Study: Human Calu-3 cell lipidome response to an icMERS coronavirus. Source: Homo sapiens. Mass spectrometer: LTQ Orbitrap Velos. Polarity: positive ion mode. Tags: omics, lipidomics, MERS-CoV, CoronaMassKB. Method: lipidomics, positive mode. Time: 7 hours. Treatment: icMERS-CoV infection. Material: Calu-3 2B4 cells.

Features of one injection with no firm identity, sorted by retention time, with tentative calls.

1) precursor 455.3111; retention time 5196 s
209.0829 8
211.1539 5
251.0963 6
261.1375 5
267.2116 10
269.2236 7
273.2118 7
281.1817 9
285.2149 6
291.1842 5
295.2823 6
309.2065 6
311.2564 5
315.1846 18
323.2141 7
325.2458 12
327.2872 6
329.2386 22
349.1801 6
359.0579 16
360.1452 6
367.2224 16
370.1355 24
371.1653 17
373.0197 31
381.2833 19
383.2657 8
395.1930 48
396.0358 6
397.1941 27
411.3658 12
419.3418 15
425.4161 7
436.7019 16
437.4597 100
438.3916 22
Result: Tentative composition C27H44NaO4+. Another ion of the same compound would help confirm this.

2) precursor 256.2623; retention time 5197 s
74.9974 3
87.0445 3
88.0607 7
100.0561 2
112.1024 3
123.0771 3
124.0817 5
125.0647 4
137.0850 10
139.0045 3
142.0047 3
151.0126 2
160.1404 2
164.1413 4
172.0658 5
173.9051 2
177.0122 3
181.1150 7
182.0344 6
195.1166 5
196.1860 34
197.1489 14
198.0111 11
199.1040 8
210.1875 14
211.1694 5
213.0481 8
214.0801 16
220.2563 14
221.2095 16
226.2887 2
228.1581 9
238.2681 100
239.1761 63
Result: Tentative composition C16H34NO+. Some main peaks are unassigned, so the spectrum may be mixed.

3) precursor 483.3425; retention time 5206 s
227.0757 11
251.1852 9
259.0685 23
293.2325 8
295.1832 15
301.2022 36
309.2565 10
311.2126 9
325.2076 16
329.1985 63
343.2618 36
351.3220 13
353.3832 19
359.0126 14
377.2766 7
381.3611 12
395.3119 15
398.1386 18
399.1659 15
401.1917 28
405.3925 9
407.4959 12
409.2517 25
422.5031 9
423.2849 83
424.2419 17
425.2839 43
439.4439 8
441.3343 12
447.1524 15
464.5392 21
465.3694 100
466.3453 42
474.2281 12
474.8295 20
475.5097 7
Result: Tentative composition C29H48NaO4+. Another ion of the same compound would help confirm this.

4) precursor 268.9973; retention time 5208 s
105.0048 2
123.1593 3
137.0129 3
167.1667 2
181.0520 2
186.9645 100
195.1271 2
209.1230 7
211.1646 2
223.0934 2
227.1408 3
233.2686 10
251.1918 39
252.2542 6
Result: Reads as salt cluster ion (C6H9O6Na4+). A better scan would help confirm this. Estimated probability 0.95.

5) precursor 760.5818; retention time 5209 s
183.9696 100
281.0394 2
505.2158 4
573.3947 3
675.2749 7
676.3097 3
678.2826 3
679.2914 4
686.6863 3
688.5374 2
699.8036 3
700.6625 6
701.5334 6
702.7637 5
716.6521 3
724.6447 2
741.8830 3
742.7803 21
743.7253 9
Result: Composition C42H83NO8P+; not identified further. A better scan would help confirm this. Some main peaks are unassigned, so the spectrum may be mixed.

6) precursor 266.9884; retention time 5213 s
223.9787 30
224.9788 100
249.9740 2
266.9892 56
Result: Likely inorganic or metal-containing ion. Estimated probability 0.80.

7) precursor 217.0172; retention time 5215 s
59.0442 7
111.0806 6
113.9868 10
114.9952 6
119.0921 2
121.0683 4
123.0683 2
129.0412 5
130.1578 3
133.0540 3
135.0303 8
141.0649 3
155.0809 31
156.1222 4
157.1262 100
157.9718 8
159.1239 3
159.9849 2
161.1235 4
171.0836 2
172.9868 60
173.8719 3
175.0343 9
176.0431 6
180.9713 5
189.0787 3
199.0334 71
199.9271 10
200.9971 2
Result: No annotation.

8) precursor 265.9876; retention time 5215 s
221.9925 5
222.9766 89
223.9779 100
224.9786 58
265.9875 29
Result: Likely inorganic or metal-containing ion. Estimated probability 0.80.

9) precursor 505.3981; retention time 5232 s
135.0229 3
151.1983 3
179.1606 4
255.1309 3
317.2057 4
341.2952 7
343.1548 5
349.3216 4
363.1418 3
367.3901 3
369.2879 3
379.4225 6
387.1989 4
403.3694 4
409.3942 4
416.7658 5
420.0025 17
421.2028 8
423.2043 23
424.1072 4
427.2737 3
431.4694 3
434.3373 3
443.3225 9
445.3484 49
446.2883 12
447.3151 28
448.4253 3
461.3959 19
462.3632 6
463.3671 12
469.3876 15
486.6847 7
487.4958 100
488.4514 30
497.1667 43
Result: Tentative composition C30H53N2O4+. A better scan would help confirm this. Some main peaks are unassigned, so the spectrum may be mixed.

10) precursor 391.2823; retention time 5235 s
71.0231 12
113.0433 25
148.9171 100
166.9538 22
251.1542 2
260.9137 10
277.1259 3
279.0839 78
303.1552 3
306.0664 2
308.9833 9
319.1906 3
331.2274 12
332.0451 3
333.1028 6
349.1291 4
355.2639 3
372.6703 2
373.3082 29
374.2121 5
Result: Tentative composition C24H39O4+. Some main peaks are unassigned, so the spectrum may be mixed.

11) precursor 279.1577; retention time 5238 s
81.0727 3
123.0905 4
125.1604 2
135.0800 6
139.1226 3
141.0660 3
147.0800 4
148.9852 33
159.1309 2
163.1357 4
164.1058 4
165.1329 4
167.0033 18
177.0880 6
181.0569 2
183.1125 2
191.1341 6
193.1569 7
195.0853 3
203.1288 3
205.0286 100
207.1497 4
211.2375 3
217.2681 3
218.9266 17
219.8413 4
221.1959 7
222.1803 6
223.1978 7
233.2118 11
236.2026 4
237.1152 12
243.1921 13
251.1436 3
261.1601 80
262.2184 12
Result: Composition C16H23O4+; not identified further. A better scan would help confirm this. Some main peaks are unassigned, so the spectrum may be mixed.

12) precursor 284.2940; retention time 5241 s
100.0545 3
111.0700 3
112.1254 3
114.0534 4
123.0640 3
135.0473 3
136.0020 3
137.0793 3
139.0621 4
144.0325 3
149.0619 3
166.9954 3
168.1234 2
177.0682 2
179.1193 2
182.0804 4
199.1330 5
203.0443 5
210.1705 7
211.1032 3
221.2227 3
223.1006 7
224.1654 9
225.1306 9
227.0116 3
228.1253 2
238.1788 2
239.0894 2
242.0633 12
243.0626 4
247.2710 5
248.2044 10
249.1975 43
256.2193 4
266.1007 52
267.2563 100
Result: Tentative composition C18H38NO+. Some main peaks are unassigned, so the spectrum may be mixed.

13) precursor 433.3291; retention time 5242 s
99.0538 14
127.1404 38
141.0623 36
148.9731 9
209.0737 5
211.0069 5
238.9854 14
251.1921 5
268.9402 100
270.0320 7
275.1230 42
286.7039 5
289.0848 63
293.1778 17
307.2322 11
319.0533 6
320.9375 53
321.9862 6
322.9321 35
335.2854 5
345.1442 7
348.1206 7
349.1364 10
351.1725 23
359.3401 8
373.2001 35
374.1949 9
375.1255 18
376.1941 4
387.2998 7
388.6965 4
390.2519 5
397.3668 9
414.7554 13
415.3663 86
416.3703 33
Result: Tentative composition C27H45O4+. Some main peaks are unassigned, so the spectrum may be mixed.

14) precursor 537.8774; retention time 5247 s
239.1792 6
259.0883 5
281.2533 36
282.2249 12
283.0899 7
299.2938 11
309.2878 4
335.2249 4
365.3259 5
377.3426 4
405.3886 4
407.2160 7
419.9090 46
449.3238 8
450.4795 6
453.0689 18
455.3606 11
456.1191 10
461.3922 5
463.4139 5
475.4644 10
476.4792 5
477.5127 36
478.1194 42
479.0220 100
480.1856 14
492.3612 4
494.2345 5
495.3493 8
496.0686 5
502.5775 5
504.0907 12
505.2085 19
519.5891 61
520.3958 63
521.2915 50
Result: Likely inorganic or metal-containing ion. A better scan would help confirm this. Estimated probability 0.78.

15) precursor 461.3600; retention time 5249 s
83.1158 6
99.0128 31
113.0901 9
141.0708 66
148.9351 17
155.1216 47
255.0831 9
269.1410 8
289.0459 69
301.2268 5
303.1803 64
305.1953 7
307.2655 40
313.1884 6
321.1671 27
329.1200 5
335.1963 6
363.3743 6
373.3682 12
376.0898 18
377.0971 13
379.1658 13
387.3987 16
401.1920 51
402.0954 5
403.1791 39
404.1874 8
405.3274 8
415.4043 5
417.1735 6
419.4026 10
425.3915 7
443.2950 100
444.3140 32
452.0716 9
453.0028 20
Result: Tentative composition C29H49O4+. A better scan would help confirm this. Some main peaks are unassigned, so the spectrum may be mixed.

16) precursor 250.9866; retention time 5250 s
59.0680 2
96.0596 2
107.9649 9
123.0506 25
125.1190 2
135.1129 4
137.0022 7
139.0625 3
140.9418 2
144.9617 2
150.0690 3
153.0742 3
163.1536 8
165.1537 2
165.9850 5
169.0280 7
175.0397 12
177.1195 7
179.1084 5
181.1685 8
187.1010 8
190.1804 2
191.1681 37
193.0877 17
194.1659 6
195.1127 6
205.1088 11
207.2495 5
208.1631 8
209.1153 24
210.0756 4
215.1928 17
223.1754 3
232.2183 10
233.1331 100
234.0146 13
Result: Likely inorganic or metal-containing ion. A better scan would help confirm this. Estimated probability 0.78.
